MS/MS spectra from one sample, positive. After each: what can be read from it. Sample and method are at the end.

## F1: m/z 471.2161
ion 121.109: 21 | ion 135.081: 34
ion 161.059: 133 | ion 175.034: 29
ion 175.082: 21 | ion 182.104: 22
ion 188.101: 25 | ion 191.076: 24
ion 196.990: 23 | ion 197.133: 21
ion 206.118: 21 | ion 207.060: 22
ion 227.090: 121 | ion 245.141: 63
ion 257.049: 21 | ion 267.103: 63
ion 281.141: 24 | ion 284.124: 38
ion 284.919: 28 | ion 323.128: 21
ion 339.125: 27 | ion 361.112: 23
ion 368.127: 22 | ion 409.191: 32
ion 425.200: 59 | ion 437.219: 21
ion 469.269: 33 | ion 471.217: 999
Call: Ion formula probably C21H36NaO10+. A better scan would help confirm this. Retention time: 4.2 min.

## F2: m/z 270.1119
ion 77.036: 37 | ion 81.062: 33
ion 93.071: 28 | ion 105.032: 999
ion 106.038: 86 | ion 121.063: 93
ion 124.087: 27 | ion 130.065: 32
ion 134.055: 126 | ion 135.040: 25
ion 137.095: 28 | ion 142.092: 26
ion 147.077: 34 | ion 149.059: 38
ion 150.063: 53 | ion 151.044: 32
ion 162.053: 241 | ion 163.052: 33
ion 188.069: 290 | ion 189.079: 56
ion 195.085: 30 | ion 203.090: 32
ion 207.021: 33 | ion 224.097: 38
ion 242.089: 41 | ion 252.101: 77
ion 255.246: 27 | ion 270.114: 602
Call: C16H16NO3+; most likely C16H15NO3 as [M+H]+. No structure assigned. Retention time: 4.3 min.
Candidates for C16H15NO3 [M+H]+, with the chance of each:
- N-Benzoyl-l-phenylalanine, O=C(NC(Cc1ccccc1)C(=O)O)c1ccccc1 6%
- N-[2-(3-methoxyphenyl)-2-oxoethyl]benzamide, COc1cccc(C(=O)CNC(=O)c2ccccc2)c1 5%
- COc1ccc(C(=O)CNC(=O)c2ccccc2)cc1 5%
- other 84%
Fragment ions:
- 270.114 = C16H16NO3+ precursor
- 252.101 = C16H14NO2+ loss of H2O
- 188.069 = C11H10NO2+ loss of C5H6O
- 162.053 = C9H8NO2+ loss of C7H8O
- 121.063 = C8H9O+ loss of C8H7NO2
- 105.032 = C7H5O+ loss of C9H11NO2

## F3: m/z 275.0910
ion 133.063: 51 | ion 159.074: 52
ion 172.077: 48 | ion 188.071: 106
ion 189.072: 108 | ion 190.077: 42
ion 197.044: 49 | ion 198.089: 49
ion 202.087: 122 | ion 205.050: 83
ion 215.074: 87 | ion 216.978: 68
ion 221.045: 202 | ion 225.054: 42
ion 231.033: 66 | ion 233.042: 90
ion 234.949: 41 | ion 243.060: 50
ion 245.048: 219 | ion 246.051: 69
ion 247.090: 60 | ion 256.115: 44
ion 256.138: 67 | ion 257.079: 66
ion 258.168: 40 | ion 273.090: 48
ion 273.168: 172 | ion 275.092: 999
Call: Ion formula probably C15H15O5+. Retention time: 4.4 min.

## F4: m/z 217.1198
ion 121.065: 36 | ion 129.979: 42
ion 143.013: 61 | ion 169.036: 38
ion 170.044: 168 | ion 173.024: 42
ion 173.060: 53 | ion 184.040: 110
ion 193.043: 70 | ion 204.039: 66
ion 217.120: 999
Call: Composition C12H18NaO2+; not identified further. Another ion of the same compound would help confirm this. Retention time: 4.3 min.

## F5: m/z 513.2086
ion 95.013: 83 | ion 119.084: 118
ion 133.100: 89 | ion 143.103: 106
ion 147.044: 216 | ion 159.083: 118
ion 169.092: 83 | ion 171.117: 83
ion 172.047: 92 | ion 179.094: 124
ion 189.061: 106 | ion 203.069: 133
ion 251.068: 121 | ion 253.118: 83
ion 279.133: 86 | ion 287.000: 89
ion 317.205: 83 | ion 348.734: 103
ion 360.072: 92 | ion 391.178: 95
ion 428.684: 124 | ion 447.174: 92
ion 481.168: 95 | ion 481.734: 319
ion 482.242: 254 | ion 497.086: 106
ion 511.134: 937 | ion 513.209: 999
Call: Ion formula probably C26H34NaO9+. Another ion of the same compound would help confirm this. Some main peaks are unassigned, so the spectrum may be mixed. Retention time: 4.4 min.

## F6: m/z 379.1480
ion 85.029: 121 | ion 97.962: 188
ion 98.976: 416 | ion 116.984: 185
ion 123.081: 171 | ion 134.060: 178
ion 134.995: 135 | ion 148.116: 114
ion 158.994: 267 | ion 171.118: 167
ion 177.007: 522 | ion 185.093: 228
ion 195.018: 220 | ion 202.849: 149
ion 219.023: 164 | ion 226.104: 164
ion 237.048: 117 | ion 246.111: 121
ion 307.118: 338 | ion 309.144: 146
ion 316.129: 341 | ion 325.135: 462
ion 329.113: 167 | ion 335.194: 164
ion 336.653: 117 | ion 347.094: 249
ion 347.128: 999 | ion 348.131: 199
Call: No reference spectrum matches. Formula: undetermined. Low-mass fragments fit 123.081 C8H11O+, 85.029 C4H5O2+. Retention time: 4.3 min.

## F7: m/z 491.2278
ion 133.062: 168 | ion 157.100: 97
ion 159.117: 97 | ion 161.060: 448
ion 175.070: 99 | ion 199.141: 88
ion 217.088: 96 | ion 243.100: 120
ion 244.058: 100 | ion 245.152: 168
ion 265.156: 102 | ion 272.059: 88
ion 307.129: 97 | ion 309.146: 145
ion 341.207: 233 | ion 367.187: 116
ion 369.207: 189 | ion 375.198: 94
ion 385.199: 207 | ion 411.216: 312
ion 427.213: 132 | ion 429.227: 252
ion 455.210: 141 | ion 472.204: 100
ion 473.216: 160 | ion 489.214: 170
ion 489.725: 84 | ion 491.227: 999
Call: Ion formula probably C26H35O9+. Retention time: 4.4 min.
Fragment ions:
- 491.227 = C26H35O9+ precursor
- 473.216 = C26H33O8+ loss of H2O
- 429.227 = C25H33O6+ loss of CH2O3
- 427.213 = C25H31O6+ loss of CH2O2 + H2O
- 411.216 = C25H31O5+ loss of CH4O4
- 385.199 = C23H29O5+ loss of C3H6O4
- 375.198 = C18H31O8+ loss of C8H4O
- 367.187 = C23H27O4+ loss of C3H8O5
- 341.207 = C22H29O3+ loss of C4H6O6
- 309.146 = C20H21O3+ loss of C6H14O6
- 265.156 = C19H21O+
- 245.152 = C16H21O2+
- 243.100 = C15H15O3+
- 161.060 = C10H9O2+
- 159.117 = C12H15+
- 157.100 = C12H13+

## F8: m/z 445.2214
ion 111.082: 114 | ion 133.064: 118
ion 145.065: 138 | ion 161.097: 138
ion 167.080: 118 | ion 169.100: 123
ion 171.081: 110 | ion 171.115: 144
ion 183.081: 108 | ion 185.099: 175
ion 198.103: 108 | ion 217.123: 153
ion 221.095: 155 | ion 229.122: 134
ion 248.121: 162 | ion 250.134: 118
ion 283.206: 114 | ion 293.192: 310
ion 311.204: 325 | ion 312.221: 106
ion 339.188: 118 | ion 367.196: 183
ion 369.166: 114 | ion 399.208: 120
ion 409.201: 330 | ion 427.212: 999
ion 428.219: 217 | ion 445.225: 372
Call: Ion formula probably C25H33O7+. May be an in-source fragment. Retention time: 4.3 min.
Fragment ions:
- 445.225 = C25H33O7+ precursor
- 427.212 = C25H31O6+ loss of H2O
- 409.201 = C25H29O5+ loss of 2 H2O
- 369.166 = C22H25O5+ loss of C3H8O2
- 283.206 = C20H27O+ loss of C5H6O6
- 229.122 = C15H17O2+
- 221.095 = C16H13O+
- 217.123 = C14H17O2+
- 183.081 = C13H11O+
- 171.115 = C13H15+
- 171.081 = C12H11O+
- 169.100 = C13H13+
- 145.065 = C10H9O+
- 133.064 = C9H9O+

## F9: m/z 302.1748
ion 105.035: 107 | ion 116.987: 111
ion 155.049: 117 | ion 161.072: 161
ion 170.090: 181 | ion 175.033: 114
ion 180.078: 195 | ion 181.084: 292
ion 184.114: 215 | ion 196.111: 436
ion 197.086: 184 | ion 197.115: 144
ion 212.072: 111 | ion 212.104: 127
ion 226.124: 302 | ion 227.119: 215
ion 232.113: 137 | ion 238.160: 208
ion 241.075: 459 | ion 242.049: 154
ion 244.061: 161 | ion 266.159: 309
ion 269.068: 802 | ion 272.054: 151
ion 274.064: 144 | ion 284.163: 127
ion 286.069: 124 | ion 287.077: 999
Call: Ion formula probably C18H24NO3+. Retention time: 4.4 min.

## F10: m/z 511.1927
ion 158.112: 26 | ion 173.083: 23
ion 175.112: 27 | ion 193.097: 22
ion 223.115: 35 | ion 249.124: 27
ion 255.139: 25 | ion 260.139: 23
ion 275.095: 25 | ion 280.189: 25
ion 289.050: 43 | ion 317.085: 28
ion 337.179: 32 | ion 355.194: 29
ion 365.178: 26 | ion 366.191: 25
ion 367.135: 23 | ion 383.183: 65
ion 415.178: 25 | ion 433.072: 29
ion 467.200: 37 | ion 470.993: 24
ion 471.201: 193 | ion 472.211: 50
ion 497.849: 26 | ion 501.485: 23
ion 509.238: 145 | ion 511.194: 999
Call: Ion formula probably C26H32NaO9+. A better scan would help confirm this. Retention time: 4.3 min.
Fragment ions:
- 511.194 = C26H32NaO9+ precursor
- 467.200 = C25H32NaO7+ loss of CO2
- 337.179 = C22H25O3+ loss of C4H7NaO6
- 289.050 = C9H14NaO9+
- 255.139 = C17H19O2+
- 223.115 = C9H19O6+
- 175.112 = C12H15O+

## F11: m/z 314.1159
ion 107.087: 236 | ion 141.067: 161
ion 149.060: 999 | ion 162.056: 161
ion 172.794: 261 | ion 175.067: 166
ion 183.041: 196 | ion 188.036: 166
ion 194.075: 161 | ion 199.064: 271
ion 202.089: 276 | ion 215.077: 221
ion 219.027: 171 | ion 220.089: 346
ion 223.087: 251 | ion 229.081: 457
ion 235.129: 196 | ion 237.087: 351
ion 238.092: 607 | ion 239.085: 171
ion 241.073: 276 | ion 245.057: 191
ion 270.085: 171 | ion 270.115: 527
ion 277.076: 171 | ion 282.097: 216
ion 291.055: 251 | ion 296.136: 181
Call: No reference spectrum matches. Ranked ion formulas (unconfirmed): C13H20N3O4S+ 0.08. Retention time: 4.3 min.

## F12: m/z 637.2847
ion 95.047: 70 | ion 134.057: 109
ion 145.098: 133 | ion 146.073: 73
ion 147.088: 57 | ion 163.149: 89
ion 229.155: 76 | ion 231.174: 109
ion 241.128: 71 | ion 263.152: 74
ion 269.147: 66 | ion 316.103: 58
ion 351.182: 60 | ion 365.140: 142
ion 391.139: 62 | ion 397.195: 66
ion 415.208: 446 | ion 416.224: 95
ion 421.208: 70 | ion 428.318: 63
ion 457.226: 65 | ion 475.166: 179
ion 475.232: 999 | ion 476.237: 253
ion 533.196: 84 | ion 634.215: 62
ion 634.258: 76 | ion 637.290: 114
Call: C32H45O13+; most likely C32H44O13 as [M+H]+. No structure assigned. A better scan would help confirm this. Retention time: 4.3 min.
Fragment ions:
- 533.196 = C27H33O11+ loss of C5H12O2
- 475.232 = C26H35O8+ loss of C6H10O5
- 457.226 = C19H37O12+ loss of C13H8O
- 421.208 = C19H33O10+
- 415.208 = C24H31O6+
- 365.140 = C15H25O10+
- 351.182 = C19H27O6+
- 241.128 = C9H21O7+
- 231.174 = C16H23O+

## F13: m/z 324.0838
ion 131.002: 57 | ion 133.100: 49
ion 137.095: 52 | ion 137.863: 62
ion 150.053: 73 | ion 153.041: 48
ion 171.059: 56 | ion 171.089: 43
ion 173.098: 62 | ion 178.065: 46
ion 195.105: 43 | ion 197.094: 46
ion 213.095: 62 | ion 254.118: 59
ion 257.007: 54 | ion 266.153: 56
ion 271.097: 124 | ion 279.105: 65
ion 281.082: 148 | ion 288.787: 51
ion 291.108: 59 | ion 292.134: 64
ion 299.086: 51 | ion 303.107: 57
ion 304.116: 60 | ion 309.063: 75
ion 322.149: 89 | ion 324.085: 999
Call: Composition C16H15NNaO5+; not identified further. Another ion of the same compound would help confirm this. Retention time: 4.4 min.

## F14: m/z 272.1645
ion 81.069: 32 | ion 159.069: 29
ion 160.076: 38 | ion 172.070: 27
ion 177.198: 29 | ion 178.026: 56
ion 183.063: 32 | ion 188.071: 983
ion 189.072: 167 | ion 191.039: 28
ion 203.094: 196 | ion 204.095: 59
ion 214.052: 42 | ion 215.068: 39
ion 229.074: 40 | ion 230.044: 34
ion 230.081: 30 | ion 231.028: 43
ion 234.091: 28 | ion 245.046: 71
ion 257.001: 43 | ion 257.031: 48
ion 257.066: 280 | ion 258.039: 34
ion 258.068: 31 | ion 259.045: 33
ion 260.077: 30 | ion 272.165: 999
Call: C17H22NO2+; most likely C17H21NO2 as [M+H]+. No structure assigned. Retention time: 4.4 min.
Candidates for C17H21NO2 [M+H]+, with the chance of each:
- COc1cccc2c(=O)cc(CCC=C(C)C)n(C)c12 (in silico) 18%
- other 82%
Fragment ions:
- 272.165 = C17H22NO2+ precursor
- 188.071 = C11H10NO2+ loss of C6H12

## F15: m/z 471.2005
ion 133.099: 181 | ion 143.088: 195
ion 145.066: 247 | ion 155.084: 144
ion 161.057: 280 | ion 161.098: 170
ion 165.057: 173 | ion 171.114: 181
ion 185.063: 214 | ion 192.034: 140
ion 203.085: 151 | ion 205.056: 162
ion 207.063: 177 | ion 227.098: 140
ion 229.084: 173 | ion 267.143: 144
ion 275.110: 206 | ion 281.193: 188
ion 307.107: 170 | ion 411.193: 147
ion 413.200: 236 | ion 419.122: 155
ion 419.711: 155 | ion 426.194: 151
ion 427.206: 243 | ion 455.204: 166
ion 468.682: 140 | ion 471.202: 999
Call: Ion formula probably C26H31O8+. A better scan would help confirm this. Retention time: 4.4 min.

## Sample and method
Species: Citrus sinensis
Mass spectrometer: maXis 4G
Preparation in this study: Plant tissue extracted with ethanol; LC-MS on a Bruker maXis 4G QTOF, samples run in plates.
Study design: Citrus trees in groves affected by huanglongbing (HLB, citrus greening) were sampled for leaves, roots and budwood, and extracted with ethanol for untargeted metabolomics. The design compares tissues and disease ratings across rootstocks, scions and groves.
Strain: Valencia
Hlb disease rating: 5
Material: Roots
Health: Sick
Genotype: rootstock: Swingle
Data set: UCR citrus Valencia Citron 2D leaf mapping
